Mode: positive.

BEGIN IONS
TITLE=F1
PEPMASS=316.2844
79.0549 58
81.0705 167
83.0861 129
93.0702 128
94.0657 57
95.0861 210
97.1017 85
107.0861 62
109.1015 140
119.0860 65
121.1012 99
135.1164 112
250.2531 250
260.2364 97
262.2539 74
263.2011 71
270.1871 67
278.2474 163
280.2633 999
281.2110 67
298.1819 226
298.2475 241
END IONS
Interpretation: C18H38NO3+; most likely C18H37NO3 as [M+H]+. No structure assigned. Elutes at 9.1 min.

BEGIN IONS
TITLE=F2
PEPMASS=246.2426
81.0704 12 C6H9+
83.0861 17 C6H11+
85.1017 8 C6H13+
88.0763 74
91.0547 11
95.0863 9 C7H11+
97.1018 13 C7H13+
102.0915 23
106.0866 49
109.1017 8 C8H13+
131.0854 8
133.1013 9
151.1121 9
165.1550 10
175.1119 8
180.1745 20 C12H22N+
182.1813 22
226.1801 34
228.1023 10
228.1867 120
228.2325 76 C14H30NO+
246.2428 999 precursor
END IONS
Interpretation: Ion formula C14H32NO2+; adduct and structure open. Estimated probability 0.98. Elutes at 7.3 min.

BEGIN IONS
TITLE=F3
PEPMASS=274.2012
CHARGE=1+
81.0707 33
91.0549 36
93.0703 44 C7H9+
95.0861 47 C7H11+
109.1016 35
130.0654 83
131.0857 999 C10H11+
144.0807 540
175.1485 123 C13H19+
193.1594 37
216.0508 49
221.1538 33
229.1427 42
239.1651 42 C14H23O3+
255.9617 144
256.1360 50
256.2064 48
END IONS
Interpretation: Best ion formula, uncertain: C14H28NO4+. The call may need more than this one scan. Estimated probability 0.73. Elutes at 6.8 min.

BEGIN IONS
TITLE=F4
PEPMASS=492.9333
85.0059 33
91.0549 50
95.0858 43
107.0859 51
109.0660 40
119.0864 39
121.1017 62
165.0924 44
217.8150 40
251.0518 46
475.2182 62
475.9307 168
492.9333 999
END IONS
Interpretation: Low-mass fragments fit 121.1017 C9H13+, 107.0859 C8H11+, 95.0858 C7H11+, 91.0549 C7H7+. Possible markers: 91.0549 (benzyl or tropylium). Elutes at 8.8 min.

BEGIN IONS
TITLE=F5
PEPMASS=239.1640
95.0496 132 C6H7O+
105.0339 999 C7H5O+
113.0600 113 C6H9O2+
121.1014 61 C9H13+
163.0753 797
211.1691 31
239.1635 60 precursor
END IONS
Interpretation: C14H23O3+; most likely C14H22O3 as [M+H]+. No structure assigned. Estimated probability 0.85. Elutes at 7.6 min.

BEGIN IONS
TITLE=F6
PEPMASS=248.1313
112.0760 999 C6H10NO+
172.0790 613 C8H14NOS+
END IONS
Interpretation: Best ion formula, uncertain: C11H22NO3S+. Estimated probability 0.64. Elutes at 7.3 min.

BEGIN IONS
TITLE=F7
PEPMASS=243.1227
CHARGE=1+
81.0706 30
113.0601 999 C6H9O2+
183.1167 33
197.1328 53
225.0915 75
225.1277 43
END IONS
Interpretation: Best ion formula, uncertain: C12H19O5+. This ion alone may not settle the call. Estimated probability 0.62. Elutes at 8.3 min.

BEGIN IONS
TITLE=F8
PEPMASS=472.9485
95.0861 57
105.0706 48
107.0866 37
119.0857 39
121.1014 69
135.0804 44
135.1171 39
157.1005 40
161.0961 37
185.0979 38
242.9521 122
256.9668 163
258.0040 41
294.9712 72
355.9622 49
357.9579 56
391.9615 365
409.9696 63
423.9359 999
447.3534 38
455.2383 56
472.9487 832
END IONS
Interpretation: Low-mass fragments fit 121.1014 C9H13+, 95.0861 C7H11+. Elutes at 8.8 min.

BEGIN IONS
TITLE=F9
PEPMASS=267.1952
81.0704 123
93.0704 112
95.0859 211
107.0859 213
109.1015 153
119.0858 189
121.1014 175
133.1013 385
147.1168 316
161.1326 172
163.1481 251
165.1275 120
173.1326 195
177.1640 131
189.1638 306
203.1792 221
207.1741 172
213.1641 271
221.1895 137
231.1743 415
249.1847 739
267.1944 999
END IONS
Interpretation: Precursor loses H2O to 249.1847, 2 H2O to 231.1743, 3 H2O to 213.1641, CH2O2 + H2O to 203.1792. Formula candidates: C16H27O3+ 0.94. If C16H27O3+: peaks explained: 249.1847 C16H25O2+, 231.1743 C16H23O+, 213.1641 C16H21+, 207.1741 C14H23O+, 203.1792 C15H23+, 189.1638 C14H21+, 177.1640 C13H21+, 173.1326 C13H17+, 165.1275 C11H17O+, 163.1481 C12H19+, 161.1326 C12H17+, 147.1168 C11H15+, 133.1013 C10H13+, 121.1014 C9H13+, 119.0858 C9H11+, 109.1015 C8H13+, 107.0859 C8H11+, 95.0859 C7H11+, 93.0704 C7H9+, 81.0704 C6H9+. Elutes at 8.1 min.

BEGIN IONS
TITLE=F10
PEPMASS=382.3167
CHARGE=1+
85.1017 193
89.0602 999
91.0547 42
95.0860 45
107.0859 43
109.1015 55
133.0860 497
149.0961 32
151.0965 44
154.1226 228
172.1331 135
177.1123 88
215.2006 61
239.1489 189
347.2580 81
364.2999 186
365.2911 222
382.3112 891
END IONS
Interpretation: Precursor loses NH3 to 365.2911. Low-mass fragments fit 133.0860 C6H13O3+, 109.1015 C8H13+, 89.0602 C4H9O2+, 85.1017 C6H13+. Possible markers: 133.0860 (polyethylene glycol unit), 89.0602 (polyethylene glycol unit). Elutes at 9.9 min.

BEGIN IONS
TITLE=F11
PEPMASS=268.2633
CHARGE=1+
81.0705 52 C6H9+
83.0862 26 C6H11+
85.1016 15 C6H13+
93.0703 27 C7H9+
95.0861 78 C7H11+
97.1016 27 C7H13+
105.0701 14 C8H9+
107.0861 34 C8H11+
109.1015 65 C8H13+
111.1170 20 C8H15+
119.0860 13 C9H11+
121.1013 28 C9H13+
122.1047 16
123.1173 34 C9H15+
135.1168 24 C10H15+
147.1170 13 C11H15+
204.1827 13
211.2054 15 C14H27O+
250.1883 21
250.2180 13
251.2005 21
268.2635 999 precursor
END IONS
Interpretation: Best ion formula, uncertain: C17H34NO+. Estimated probability 0.82. Elutes at 9.8 min.

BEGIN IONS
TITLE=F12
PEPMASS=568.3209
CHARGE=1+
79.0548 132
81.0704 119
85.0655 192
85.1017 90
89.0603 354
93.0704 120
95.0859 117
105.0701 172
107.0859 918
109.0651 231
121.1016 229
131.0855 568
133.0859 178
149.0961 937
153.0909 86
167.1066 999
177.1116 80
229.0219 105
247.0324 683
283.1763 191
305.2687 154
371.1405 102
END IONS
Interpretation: Low-mass fragments fit 149.0961 C10H13O+, 133.0859 C6H13O3+, 131.0855 C10H11+, 121.1016 C9H13+, 109.0651 C7H9O+, 107.0859 C8H11+, 105.0701 C8H9+, 95.0859 C7H11+, 93.0704 C7H9+, 89.0603 C4H9O2+, 85.1017 C6H13+, 85.0655 C5H9O+, 81.0704 C6H9+, 79.0548 C6H7+. Possible markers: 133.0859 (polyethylene glycol unit), 89.0603 (polyethylene glycol unit). Elutes at 11.6 min.

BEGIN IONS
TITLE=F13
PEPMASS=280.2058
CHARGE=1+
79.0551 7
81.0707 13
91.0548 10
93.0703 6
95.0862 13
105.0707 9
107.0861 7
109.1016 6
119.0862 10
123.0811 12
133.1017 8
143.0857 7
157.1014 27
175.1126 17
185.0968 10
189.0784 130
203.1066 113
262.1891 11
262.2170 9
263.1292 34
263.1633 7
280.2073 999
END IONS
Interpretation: Low-mass fragments fit 157.1014 C12H13+, 143.0857 C11H11+, 133.1017 C10H13+, 119.0862 C9H11+, 107.0861 C8H11+, 95.0862 C7H11+, 91.0548 C7H7+. Elutes at 9.0 min.

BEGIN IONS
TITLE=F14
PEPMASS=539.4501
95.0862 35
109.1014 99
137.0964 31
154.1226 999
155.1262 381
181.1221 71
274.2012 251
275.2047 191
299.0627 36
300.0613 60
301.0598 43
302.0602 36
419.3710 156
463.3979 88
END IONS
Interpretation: C32H60NO5+; most likely C32H59NO5 as [M+H]+. No structure assigned. The selected precursor is its M+1 isotope peak. Estimated probability 0.87. Elutes at 11.7 min.

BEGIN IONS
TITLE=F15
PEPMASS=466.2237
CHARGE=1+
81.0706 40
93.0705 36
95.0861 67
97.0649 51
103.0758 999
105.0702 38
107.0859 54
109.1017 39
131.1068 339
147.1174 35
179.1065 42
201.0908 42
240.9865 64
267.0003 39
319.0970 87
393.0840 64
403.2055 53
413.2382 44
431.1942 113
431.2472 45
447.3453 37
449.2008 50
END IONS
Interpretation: Low-mass fragments fit 131.1068 C7H15O2+, 107.0859 C8H11+, 103.0758 C5H11O2+, 97.0649 C6H9O+, 95.0861 C7H11+. Elutes at 8.6 min.

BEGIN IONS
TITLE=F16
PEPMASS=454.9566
117.0915 30
200.1646 36
228.9663 39
254.9699 209
258.0039 68
262.9655 41
289.9760 479
292.9736 39
367.9509 398 C11H6Cl2F6NS+
368.9346 613
385.9614 999
437.9294 182
454.9572 196 precursor
END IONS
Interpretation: C12H7Cl2F6N4O2S+; most likely C12H6Cl2F6N4O2S as [M+H]+. No structure assigned. Estimated probability 0.75. Elutes at 8.8 min.
Chance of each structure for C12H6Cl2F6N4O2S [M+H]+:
- 48% NC(=O)c1nn(-c2c(Cl)cc(C(F)(F)F)cc2Cl)c(N)c1S(=O)C(F)(F)F
- 52% not listed

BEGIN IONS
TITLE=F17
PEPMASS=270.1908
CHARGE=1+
87.0446 77 C4H7O2+
89.0604 67 C4H9O2+
103.0758 999 C5H11O2+
119.0705 220 C5H11O3+
121.0862 690 C5H13O3+
133.0860 666 C6H13O3+
END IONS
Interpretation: [M+NH4]+ of C11H24O6, probably 2,5,8,11,14-Pentaoxahexadecan-16-ol, COCCOCCOCCOCCOCCO. Estimated probability 0.76. Elutes at 4.0 min.
Chance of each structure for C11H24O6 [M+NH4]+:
- 76% 2,5,8,11,14-Pentaoxahexadecan-16-ol, COCCOCCOCCOCCOCCO
- 24% not listed

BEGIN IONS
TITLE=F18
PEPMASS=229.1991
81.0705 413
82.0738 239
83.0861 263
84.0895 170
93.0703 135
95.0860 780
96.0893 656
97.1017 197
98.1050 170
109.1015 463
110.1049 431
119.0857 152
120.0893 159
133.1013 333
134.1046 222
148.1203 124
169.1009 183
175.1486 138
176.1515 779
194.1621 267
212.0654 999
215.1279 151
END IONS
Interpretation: Ion formula C13H26NO2+; adduct and structure open. The selected precursor is its M+1 isotope peak. Elutes at 8.0 min.

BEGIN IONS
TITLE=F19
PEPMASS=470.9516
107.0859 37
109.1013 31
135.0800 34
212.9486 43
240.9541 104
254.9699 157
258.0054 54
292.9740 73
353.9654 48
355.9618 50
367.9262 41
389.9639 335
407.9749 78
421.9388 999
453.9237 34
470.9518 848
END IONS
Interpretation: Reads as inorganic or metal-containing ion. Estimated probability 0.80. Elutes at 8.8 min.

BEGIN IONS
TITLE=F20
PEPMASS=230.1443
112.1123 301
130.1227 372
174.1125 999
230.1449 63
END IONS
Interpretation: No confident match or formula. Elutes at 4.5 min.

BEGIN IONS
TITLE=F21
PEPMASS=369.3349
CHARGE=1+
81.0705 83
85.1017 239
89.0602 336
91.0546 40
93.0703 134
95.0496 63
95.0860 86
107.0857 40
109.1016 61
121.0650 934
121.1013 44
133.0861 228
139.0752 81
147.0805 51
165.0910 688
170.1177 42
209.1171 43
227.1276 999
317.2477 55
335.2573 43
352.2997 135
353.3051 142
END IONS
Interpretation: Low-mass fragments fit 147.0805 C10H11O+, 133.0861 C6H13O3+, 121.0650 C8H9O+, 109.1016 C8H13+, 95.0860 C7H11+, 95.0496 C6H7O+, 93.0703 C7H9+, 89.0602 C4H9O2+, 85.1017 C6H13+, 81.0705 C6H9+. Possible markers: 133.0861 (polyethylene glycol unit), 89.0602 (polyethylene glycol unit). Elutes at 10.7 min.

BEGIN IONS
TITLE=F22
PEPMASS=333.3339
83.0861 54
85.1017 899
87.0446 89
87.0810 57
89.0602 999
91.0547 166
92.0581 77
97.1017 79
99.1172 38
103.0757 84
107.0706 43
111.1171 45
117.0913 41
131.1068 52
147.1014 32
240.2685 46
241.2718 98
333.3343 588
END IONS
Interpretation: Low-mass fragments fit 131.1068 C7H15O2+, 103.0757 C5H11O2+, 97.1017 C7H13+, 91.0547 C7H7+, 89.0602 C4H9O2+, 87.0810 C5H11O+, 87.0446 C4H7O2+, 85.1017 C6H13+, 83.0861 C6H11+. Possible markers: 91.0547 (benzyl or tropylium), 89.0602 (polyethylene glycol unit). Elutes at 11.1 min.

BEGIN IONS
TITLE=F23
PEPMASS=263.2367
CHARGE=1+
79.0549 202 C6H7+
81.0705 982 C6H9+
83.0861 179 C6H11+
91.0547 193 C7H7+
93.0704 330 C7H9+
95.0860 999 C7H11+
105.0703 222 C8H9+
107.0860 260 C8H11+
109.1015 695 C8H13+
119.0858 286 C9H11+
121.1014 376 C9H13+
123.1171 368 C9H15+
133.1013 341 C10H13+
135.1168 230 C10H15+
147.1168 275 C11H15+
149.1325 193 C11H17+
161.1324 251 C12H17+
175.1480 158 C13H19+
245.1898 162
245.2261 565
246.1434 198
263.2362 819 precursor
END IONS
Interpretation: Ion formula C18H31O+; adduct and structure open. Class: Fatty Acyls. Estimated probability 1.00. Elutes at 10.1 min.

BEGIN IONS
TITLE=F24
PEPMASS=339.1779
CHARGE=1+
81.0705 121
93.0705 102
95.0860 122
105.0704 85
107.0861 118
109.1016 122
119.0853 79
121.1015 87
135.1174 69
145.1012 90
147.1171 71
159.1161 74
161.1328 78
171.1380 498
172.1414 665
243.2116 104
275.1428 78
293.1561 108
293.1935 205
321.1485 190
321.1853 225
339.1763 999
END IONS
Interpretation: Precursor loses C6H12O6 to 159.1161. Low-mass fragments fit 171.1380 C10H19O2+, 161.1328 C12H17+, 147.1171 C11H15+, 145.1012 C11H13+, 135.1174 C10H15+, 121.1015 C9H13+, 109.1016 C8H13+, 107.0861 C8H11+, 105.0704 C8H9+, 95.0860 C7H11+, 93.0705 C7H9+, 81.0705 C6H9+. Elutes at 8.5 min.

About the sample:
Source given for the study: environmental samples
Mass spectrometer: Q Exactive
Preparation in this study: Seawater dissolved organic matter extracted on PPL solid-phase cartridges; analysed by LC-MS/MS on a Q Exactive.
Setting: coastal survey (MBHUI)
Material: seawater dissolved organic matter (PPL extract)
Extract: PPL solid phase extraction
Study: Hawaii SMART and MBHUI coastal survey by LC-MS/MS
